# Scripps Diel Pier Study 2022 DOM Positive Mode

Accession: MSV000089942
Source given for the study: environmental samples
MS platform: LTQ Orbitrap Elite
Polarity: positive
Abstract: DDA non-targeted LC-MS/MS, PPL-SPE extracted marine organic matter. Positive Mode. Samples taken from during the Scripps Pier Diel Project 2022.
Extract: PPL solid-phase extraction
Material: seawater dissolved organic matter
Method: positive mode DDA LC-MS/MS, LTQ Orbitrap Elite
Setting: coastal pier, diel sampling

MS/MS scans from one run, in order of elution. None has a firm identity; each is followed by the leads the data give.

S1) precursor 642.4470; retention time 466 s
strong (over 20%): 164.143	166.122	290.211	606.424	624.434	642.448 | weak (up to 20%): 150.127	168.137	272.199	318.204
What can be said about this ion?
Ion formula probably C37H60N3O6+.
Peak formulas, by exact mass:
- 150.127 C10H16N+
- 164.143 C11H18N+
- 166.122 C10H16NO+
- 168.137 C10H18NO+
- 272.199 C18H26NO+
- 290.211 C18H28NO2+
- 318.204 C19H28NO3+
- 606.424 C37H56N3O4+ loss of 2 H2O
- 624.434 C37H58N3O5+ loss of H2O
- 642.448 C37H60N3O6+ precursor

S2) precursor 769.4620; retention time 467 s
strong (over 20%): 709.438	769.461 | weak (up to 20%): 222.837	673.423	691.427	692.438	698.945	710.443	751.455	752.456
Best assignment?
Ion formula probably C46H66NaO8+. A better scan would help confirm this.

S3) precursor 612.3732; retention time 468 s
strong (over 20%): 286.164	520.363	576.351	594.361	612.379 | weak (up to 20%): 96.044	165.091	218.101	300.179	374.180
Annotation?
Ion formula probably C32H54NO10+.
Peak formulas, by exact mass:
- 96.044 C5H6NO+
- 165.091 C10H13O2+
- 218.101 C9H16NO5+
- 286.164 C14H24NO5+
- 300.179 C15H26NO5+
- 374.180 C17H28NO8+
- 576.351 C32H50NO8+ loss of 2 H2O
- 594.361 C32H52NO9+ loss of H2O
- 612.379 C32H54NO10+ precursor

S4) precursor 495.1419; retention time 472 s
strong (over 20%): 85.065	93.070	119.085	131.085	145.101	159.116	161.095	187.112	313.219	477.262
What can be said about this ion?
By mass alone: 159.116 C12H15+, 145.101 C11H13+, 131.085 C10H11+, 119.085 C9H11+, 93.070 C7H9+, 85.065 C5H9O+. Formula: undetermined. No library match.

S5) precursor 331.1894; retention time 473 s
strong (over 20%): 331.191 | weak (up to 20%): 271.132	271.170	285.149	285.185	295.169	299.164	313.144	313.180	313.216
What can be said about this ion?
Ion formula probably C20H27O4+.
Peak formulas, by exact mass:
- 271.132 C17H19O3+ loss of C3H8O
- 331.191 C20H27O4+ precursor

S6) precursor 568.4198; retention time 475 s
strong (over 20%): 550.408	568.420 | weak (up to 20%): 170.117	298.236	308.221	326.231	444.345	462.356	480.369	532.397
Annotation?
Ion formula probably C32H58NO7+.
Peak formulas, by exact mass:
- 170.117 C9H16NO2+
- 298.236 C17H32NO3+
- 308.221 C18H30NO3+
- 326.231 C18H32NO4+
- 462.356 C28H48NO4+
- 532.397 C32H54NO5+ loss of 2 H2O
- 550.408 C32H56NO6+ loss of H2O
- 568.420 C32H58NO7+ precursor

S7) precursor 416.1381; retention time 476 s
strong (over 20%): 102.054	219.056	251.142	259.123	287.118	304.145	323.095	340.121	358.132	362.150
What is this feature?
Ion formula probably C20H28Cl2NO4+.
Peak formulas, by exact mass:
- 102.054 C4H8NO2+
- 219.056 C13H12ClO+
- 251.142 C18H19O+
- 259.123 C17H20Cl+
- 287.118 C18H20ClO+
- 304.145 C18H23ClNO+
- 323.095 C18H21Cl2O+ loss of C2H7NO3
- 340.121 C18H24Cl2NO+ loss of C2H4O3
- 358.132 C18H26Cl2NO2+ loss of C2H2O2
- 362.150 C20H25ClNO3+ loss of H3ClO

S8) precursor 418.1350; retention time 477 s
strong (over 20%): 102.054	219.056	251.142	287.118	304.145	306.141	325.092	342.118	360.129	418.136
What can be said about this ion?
By mass alone: 102.054 C4H8NO2+. Formula: undetermined. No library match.
